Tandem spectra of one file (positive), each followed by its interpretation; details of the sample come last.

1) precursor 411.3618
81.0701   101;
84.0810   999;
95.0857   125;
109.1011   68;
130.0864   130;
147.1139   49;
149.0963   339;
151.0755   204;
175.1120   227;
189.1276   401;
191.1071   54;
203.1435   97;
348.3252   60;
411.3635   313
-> Small ions: 149.0963 C10H13O+, 130.0864 C6H12NO2+, 109.1011 C8H13+, 95.0857 C7H11+, 84.0810 C5H10N+, 81.0701 C6H9+. Possible markers: 84.0810 (lysine or pipecolate immonium). Retention time: 5.4 min.

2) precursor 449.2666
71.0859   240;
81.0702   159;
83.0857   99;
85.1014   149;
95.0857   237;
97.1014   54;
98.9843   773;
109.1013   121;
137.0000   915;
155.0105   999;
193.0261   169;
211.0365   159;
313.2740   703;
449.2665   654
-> Small ions: 109.1013 C8H13+, 97.1014 C7H13+, 95.0857 C7H11+, 85.1014 C6H13+, 83.0857 C6H11+, 81.0702 C6H9+, 71.0859 C5H11+. Formula candidates: C22H42O7P+, score 0.36; C27H38NaO4+, score 0.08. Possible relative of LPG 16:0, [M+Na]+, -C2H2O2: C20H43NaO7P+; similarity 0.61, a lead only. Retention time: 5.3 min.

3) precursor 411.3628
81.0701   60 = C6H9+;
83.0857   60 = C6H11+;
95.0856   58 = C7H11+;
97.1012   42 = C7H13+;
149.0962   836 = C10H13O+;
174.1041   105 = C12H14O+•;
175.1119   686 = C12H15O+;
188.1198   51;
189.1274   999 = C13H17O+;
201.1271   45 = C14H17O+;
203.1432   264 = C14H19O+;
411.3625   278 = C29H47O+ (precursor)
-> Tentatively CC(C)=CCCC(C)CCCC(C)=CCCC1(C)CCc2cc(C)c(C)c(C)c2O1 or a related isomer (C29H46O, [M+H]+). Likely class: Prenol lipids. Retention time: 5.6 min.
Chance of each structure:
CC(C)=CCCC(C)CCCC(C)=CCCC1(C)CCc2cc(C)c(C)c(C)c2O1 as [M+H]+ (0.09)
CC(C)=CCCC(C)CCCC(C)CCCC1(C)CCc2c(C)c(O)c(C)c(C)c2O1 as [M+H-H2O]+ (0.06)
CC(C)=CCCC(C)CCCC(C)=CCCC1(C)CCc2c(C)cc(C)c(C)c2O1 as [M+H]+ (in silico) (0.03)
none of these (0.82)

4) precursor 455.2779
81.0702   153 = C6H9+;
95.0857   264 = C7H11+;
98.9843   683 = H4O4P+;
107.0857   157 = C8H11+;
109.1014   205 = C8H13+;
119.0857   138 = C9H11+;
121.1013   163;
135.1170   139;
155.0106   999 = C3H8O5P+;
189.1640   175 = C14H21+;
191.1797   379 = C14H23+;
201.1640   172 = C15H21+;
203.1797   146 = C15H23+;
219.1747   224 = C15H23O+
-> Tentatively the lipid LPG O-15:1 (C21H43O8P, [M+H]+). Retention time: 4.9 min.

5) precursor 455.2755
71.0859   89 = C5H11+;
81.0702   129 = C6H9+;
83.0858   102 = C6H11+;
95.0857   193 = C7H11+;
97.1014   95 = C7H13+;
98.9843   686 = H4O4P+;
109.1013   122 = C8H13+;
155.0106   999 = C3H8O5P+;
173.0212   117 = C3H10O6P+;
191.1797   174 = C14H23+;
219.1746   90 = C15H23O+;
229.0476   127 = C6H14O7P+;
313.2743   165 = C19H37O3+;
314.2776   395
-> Tentatively the lipid LPG O-15:1 (C21H43O8P, [M+H]+). A better scan would help confirm this. Retention time: 5.0 min.

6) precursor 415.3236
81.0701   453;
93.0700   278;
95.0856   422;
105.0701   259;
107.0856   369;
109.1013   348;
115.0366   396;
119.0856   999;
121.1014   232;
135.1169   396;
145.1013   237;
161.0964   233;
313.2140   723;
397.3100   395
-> Small ions: 145.1013 C11H13+, 119.0856 C9H11+, 109.1013 C8H13+, 107.0856 C8H11+, 105.0701 C8H9+, 95.0856 C7H11+, 93.0700 C7H9+, 81.0701 C6H9+. Retention time: 5.5 min.

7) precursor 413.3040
95.0856   159 = C7H11+;
116.0342   384;
135.0805   232 = C9H11O+;
145.0608   999;
149.0962   557 = C10H13O+;
150.0996   326;
175.1118   367 = C12H15O+;
176.1151   200;
177.0912   155 = C11H13O2+;
189.1273   514 = C13H17O+;
190.1308   472;
269.1903   152 = C19H25O+;
395.2914   176;
413.3046   241 = C27H41O3+ (precursor)
-> Ion formula probably C27H41O3+. A better scan would help confirm this. Retention time: 5.4 min.
Chance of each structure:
CC1CCC2(OC1)OC1CC3C4CC(O)C5CC(O)CCC5(C)C4CCC3(C)C1C2(C)O as [M+H-2H2O]+ (0.05)
CC1COC23OC4CC5C6CCC7CC(=O)CCC7(C)C6CCC5(C)C4C2(C)C3C1 as [M+H]+ (0.05)
none of these (0.90)

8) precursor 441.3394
81.0701   759 = C6H9+;
93.0699   257 = C7H9+;
95.0856   787 = C7H11+;
107.0855   262 = C8H11+;
109.1012   547 = C8H13+;
121.1012   250;
123.1167   274 = C9H15+;
135.1169   201;
137.1325   196 = C10H17+;
139.0753   206 = C8H11O2+;
149.0962   208 = C10H13O+;
165.0911   999 = C10H13O2+;
205.1223   295 = C13H17O2+;
441.3353   224 = C29H45O3+ (precursor)
-> Likely formula C29H44O3 ([M+H]+, ion C29H45O3+). Likely class: Prenol lipids. Retention time: 5.2 min.
Chance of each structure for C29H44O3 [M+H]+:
Vatiquinone, CC(C)=CCCC(C)=CCCC(C)=CCCC(C)(O)CCC1=C(C)C(=O)C(C)=C(C)C1=O (0.23)
13'-hydroxy-alpha-tocotrienol, CC(=CCCC(C)=CCCC(C)=CCCC1(C)CCc2c(C)c(O)c(C)c(C)c2O1)CO (0.13)
CC(C)=CCCC(C)=CCCC(C)=CCCC1(C)CCc2c(CO)c(O)c(C)c(C)c2O1 (0.06)
none of these (0.58)

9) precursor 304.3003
91.0543   789 = C7H7+;
212.2374   300 = C14H30N+ (C7H8 lost);
304.3001   999 = C21H38N+ (precursor)
-> Tentatively Benzododecinium, CCCCCCCCCCCC[N+](C)(C)Cc1ccccc1 or a related isomer (C21H38N, [M]+). Retention time: 5.6 min.
Chance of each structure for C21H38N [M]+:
Benzododecinium, CCCCCCCCCCCC[N+](C)(C)Cc1ccccc1 (0.69)
none of these (0.31)

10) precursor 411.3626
81.0701   50 = C6H9+;
83.0857   46 = C6H11+;
95.0857   62 = C7H11+;
98.9755   78;
109.1013   43 = C8H13+;
116.9859   54;
149.0963   999 = C10H13O+;
174.1040   72;
175.1119   414 = C12H15O+;
187.1121   45 = C13H15O+;
189.1275   680 = C13H17O+;
201.1275   76 = C14H17O+;
203.1432   135 = C14H19O+;
411.3643   194 = C29H47O+ (precursor)
-> Tentatively CC(C)=CCCC(C)CCCC(C)=CCCC1(C)CCc2cc(C)c(C)c(C)c2O1 or a related isomer (C29H46O, [M+H]+). Likely class: Prenol lipids. Retention time: 5.2 min.
Chance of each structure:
CC(C)=CCCC(C)CCCC(C)=CCCC1(C)CCc2cc(C)c(C)c(C)c2O1 as [M+H]+ (0.09)
CC(C)=CCCC(C)CCCC(C)CCCC1(C)CCc2c(C)c(O)c(C)c(C)c2O1 as [M+H-H2O]+ (0.06)
CC(C)=CCCC(C)CCCC(C)=CCCC1(C)CCc2c(C)cc(C)c(C)c2O1 as [M+H]+ (in silico) (0.03)
none of these (0.82)

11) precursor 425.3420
81.0701   93 = C6H9+;
95.0856   76 = C7H11+;
109.1012   74 = C8H13+;
137.0963   59 = C9H13O+;
149.0963   280 = C10H13O+;
165.0912   999 = C10H13O2+;
175.1119   47 = C12H15O+;
189.1275   177 = C13H17O+;
203.1431   43 = C14H19O+;
205.1225   63 = C13H17O2+;
425.3384   72 = C29H45O2+ (precursor)
-> Tentatively alpha-Tocotrienol, CC(C)=CCCC(C)=CCCC(C)=CCCC1(C)CCc2c(C)c(O)c(C)c(C)c2O1 or a related isomer (C29H44O2, [M+H]+). Likely class: Prenol lipids. Retention time: 5.5 min.
Chance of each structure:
alpha-Tocotrienol, CC(C)=CCCC(C)=CCCC(C)=CCCC1(C)CCc2c(C)c(O)c(C)c(C)c2O1 as [M+H]+ (0.25)
CC(C)=CCCC(C)=CCCC(C)=CCCC(C)(O)CCc1c(C)c(O)c(C)c(C)c1O as [M+H-H2O]+ (0.08)
CC(C)=CCCC(C)=CCCC(C)=CCCC(C)(O)CCc1c(C)c(C)c(O)c(O)c1C as [M+H-H2O]+ (0.07)
CC(C)=CCCC(C)=CCCC(C)=CCCC(C)(O)CCc1c(C)c(C)c(C)c(O)c1O as [M+H-H2O]+ (0.05)
C=CC(=C(C)CCC=C(C)CCCC(C)C)C1(C)CCc2c(C)c(O)c(C)c(C)c2O1 as [M+H]+ (0.05)
none of these (0.50)

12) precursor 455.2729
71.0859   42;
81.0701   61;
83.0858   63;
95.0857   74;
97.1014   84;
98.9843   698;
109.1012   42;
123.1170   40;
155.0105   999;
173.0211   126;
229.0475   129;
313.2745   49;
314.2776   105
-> Small ions: 97.1014 C7H13+, 95.0857 C7H11+, 83.0858 C6H11+, 81.0701 C6H9+. Retention time: 5.1 min.

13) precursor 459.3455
81.0702   67 = C6H9+;
95.0857   73 = C7H11+;
107.0854   50 = C8H11+;
109.1010   73 = C8H13+;
121.1016   63;
123.1170   35 = C9H15+;
135.1173   30;
149.0965   106 = C10H13O+;
159.1170   29 = C12H15+;
165.0912   230 = C10H13O2+;
179.0701   105 = C10H11O3+;
189.1274   47 = C13H17O+;
441.3368   57 = C29H45O3+ (H2O lost);
459.3454   999 = C29H47O4+ (precursor)
-> Ion formula C29H47O4+; adduct and structure open. A better scan would help confirm this. Retention time: 4.7 min.

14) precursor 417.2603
81.0700   77 = C6H9+;
91.9067   28;
95.0855   73 = C7H11+;
103.9095   26;
107.0853   47 = C8H11+;
109.1014   55 = C8H13+;
119.0855   34 = C9H11+;
125.0209   31 = C4H6NaO3+;
162.1356   28;
165.0915   56 = C10H13O2+;
184.0732   26 = C9H12O4+•;
215.1791   33 = C16H23+;
315.2279   125;
417.2614   999 = C23H38NaO5+ (precursor)
-> Ion formula probably C23H38NaO5+. A better scan would help confirm this. Retention time: 5.3 min.

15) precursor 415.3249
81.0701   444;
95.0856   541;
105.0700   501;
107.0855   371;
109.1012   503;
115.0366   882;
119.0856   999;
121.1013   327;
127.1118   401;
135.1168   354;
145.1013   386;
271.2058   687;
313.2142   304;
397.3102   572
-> Small ions: 145.1013 C11H13+, 127.1118 C8H15O+, 119.0856 C9H11+, 109.1012 C8H13+, 107.0855 C8H11+, 105.0700 C8H9+, 95.0856 C7H11+, 81.0701 C6H9+. Retention time: 5.6 min.

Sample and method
Organisms in the study include: Homo sapiens, Solanum lycopersicum
Mass spectrometer: Q Exactive
Run details: material: mixture of extracts; group: mixture percent fecal 1_fecal 2_tomato_serum: 20_40_20_20; extract: 70/30 methanol/water, SPE; method: C18-RTshift chromatography, positive mode, Q Exactive
Dataset: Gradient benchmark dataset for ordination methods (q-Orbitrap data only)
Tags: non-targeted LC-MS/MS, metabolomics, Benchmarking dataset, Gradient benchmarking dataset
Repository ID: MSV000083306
